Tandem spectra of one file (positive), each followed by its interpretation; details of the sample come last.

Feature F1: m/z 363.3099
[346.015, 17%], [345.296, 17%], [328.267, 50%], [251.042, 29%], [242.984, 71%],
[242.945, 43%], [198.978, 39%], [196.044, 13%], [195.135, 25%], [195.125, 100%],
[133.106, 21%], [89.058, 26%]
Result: Ion formula probably C20H43O5+. This scan alone may not settle the call. Elutes at 107 s.

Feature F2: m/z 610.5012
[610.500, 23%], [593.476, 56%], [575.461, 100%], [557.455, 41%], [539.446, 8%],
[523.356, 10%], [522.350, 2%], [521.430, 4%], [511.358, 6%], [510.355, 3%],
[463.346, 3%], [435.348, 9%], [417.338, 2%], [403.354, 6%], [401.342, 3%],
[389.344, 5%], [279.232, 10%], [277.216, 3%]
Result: Precursor loses NH3 to 593.476. Ion formula probably C36H68NO6+. This scan alone may not settle the call. Elutes at 110 s.

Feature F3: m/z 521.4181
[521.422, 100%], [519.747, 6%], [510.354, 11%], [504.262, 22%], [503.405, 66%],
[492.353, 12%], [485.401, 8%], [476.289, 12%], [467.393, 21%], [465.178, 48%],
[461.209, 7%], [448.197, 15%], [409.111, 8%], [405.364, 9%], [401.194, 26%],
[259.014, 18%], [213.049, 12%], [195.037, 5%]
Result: Precursor loses H2O to 503.405. Peaks explained: 503.405 C32H55O4+, 485.401 C32H53O3+. Ion formula probably C32H57O5+. Elutes at 118 s.

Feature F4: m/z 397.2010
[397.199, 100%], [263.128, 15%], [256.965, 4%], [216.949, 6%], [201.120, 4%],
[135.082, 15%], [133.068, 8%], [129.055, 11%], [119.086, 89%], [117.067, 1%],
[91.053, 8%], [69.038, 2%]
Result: Ion formula probably C24H29O5+. The call may need more than this one scan. (p = 0.64). Elutes at 128 s.

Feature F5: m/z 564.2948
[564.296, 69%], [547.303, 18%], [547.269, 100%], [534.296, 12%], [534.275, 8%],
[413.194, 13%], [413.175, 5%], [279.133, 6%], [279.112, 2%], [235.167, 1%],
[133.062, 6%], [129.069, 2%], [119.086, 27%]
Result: Precursor loses NH3 to 547.269. Fragments: 547.269 C33H39O7+, 119.086 C9H11+. Ion formula probably C33H42NO7+. (p = 0.57). Elutes at 87 s.

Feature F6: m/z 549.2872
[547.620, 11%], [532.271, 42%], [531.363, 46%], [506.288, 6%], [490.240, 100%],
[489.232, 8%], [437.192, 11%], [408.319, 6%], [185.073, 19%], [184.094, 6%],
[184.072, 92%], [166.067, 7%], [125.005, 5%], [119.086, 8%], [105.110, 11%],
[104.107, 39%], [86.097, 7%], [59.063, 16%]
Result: By mass alone: 119.086 C9H11+, 104.107 C5H14NO+, 86.097 C5H12N+. Often a marker: 104.107 (choline); isomers are possible. Elutes at 113 s.

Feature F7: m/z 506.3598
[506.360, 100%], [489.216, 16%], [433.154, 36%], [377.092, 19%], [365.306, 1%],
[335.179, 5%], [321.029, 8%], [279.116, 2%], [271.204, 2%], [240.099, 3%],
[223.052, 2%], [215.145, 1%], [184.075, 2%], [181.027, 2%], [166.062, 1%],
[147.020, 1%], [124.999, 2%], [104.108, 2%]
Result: Main product ions: 240.099 C8H19NO5P+, 223.052 C11H12O3P+, 184.075 C12H10NO+. Ion formula probably C26H53NO6P+. Elutes at 120 s.

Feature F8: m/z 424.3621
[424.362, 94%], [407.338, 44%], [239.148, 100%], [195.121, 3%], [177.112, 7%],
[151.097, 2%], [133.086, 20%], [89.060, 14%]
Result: Fragments: 407.338 C22H47O6+, 239.148 C10H23O6+. Likely Laureth-5, CCCCCCCCCCCCOCCOCCOCCOCCOCCO or a close isomer (C22H46O6, [M+NH4]+). (p = 0.78). Elutes at 102 s.
Ranked candidates for C22H46O6 [M+NH4]+: 0.78 Laureth-5, CCCCCCCCCCCCOCCOCCOCCOCCOCCO; 0.04 CCCCCCCCCCC(C)OCCOCCOCCOCCOCCO; 0.18 none of these

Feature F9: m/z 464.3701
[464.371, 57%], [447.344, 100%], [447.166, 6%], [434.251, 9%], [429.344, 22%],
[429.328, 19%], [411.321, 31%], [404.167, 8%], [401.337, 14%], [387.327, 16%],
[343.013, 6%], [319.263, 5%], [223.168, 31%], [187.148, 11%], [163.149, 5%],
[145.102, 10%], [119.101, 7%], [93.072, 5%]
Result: Precursor loses NH3 to 447.344. Ranked ion formulas (unconfirmed): C26H51NNaO4+ (score 0.69, explains 56%). If right, neutral C26H51NO4, [M+Na]+. Under C26H51NNaO4+: main product ions: 447.344 C26H48NaO4+, 401.337 C25H46NaO2+, 387.327 C26H43O2+, 187.148 C14H19+. Elutes at 115 s.

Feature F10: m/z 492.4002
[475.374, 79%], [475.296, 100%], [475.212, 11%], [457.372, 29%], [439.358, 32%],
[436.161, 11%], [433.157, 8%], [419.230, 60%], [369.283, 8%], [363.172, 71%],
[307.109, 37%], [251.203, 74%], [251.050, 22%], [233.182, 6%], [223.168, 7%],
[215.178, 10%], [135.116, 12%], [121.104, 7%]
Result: Precursor loses NH3 to 475.374. By mass alone: 135.116 C10H15+. Elutes at 123 s.

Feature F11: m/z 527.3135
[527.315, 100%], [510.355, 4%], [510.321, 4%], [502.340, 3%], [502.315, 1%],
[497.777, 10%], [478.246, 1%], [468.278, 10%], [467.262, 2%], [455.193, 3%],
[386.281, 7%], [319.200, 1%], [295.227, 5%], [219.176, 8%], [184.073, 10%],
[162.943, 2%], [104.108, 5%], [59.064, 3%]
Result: By mass alone: 104.108 C5H14NO+. Often a marker: 104.108 (choline); isomers are possible. Elutes at 85 s.

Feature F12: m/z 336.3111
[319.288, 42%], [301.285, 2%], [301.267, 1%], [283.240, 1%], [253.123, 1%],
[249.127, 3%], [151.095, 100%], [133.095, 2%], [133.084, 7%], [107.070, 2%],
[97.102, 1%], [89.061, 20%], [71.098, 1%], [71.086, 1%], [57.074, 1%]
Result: Likely Triethylene Glycol Monododecyl Ether, CCCCCCCCCCCCOCCOCCOCCO or a close isomer (C18H38O4, [M+NH4]+). Class: Organooxygen compounds. This scan alone may not settle the call. (p = 0.73). Elutes at 109 s.
Ranked candidates for C18H38O4 [M+NH4]+: 0.73 Triethylene Glycol Monododecyl Ether, CCCCCCCCCCCCOCCOCCOCCO; 0.03 2-[2-[2-(10-methylundecoxy)ethoxy]ethoxy]ethanol, CC(C)CCCCCCCCCOCCOCCOCCO; 0.24 none of these

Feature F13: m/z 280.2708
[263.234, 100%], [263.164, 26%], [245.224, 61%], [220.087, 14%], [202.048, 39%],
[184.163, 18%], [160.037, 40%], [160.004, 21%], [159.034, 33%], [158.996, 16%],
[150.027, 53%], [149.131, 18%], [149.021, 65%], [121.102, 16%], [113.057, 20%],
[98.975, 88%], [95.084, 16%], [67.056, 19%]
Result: Unknown. Elutes at 122 s.

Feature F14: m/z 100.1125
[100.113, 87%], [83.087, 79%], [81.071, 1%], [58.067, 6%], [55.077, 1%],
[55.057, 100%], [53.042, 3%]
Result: Precursor loses NH3 to 83.087. Ion formula C6H14N+; adduct and structure open. Possibly formed in the source. Elutes at 127 s.

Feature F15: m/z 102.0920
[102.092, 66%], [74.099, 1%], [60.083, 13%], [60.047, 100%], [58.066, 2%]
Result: Ion formula probably C5H12NO+. Much of the strong signal is not assigned to this ion. Elutes at 127 s.

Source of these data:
Source given for the study: Homo sapiens
Study: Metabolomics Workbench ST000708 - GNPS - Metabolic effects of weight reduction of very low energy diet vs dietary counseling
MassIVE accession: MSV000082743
